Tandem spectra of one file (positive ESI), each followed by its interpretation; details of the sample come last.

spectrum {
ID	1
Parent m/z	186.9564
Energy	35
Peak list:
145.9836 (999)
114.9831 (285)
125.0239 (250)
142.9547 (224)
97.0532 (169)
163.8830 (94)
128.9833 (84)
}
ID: Reads as inorganic or metal-containing ion. Estimated probability 0.65. Eluted at 67 s.

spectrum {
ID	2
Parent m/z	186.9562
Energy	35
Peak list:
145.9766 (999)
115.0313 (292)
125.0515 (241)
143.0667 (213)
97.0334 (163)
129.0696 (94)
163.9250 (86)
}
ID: Reads as inorganic or metal-containing ion. A better scan would help confirm this. Estimated probability 0.78. Eluted at 65 s.

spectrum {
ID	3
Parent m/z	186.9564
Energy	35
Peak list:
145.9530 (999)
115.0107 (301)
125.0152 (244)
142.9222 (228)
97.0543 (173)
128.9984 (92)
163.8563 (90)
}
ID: Reads as inorganic or metal-containing ion. A better scan would help confirm this. Estimated probability 0.78. Eluted at 63 s.

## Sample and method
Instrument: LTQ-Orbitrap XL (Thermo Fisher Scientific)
This injection: blank or medium control
Study: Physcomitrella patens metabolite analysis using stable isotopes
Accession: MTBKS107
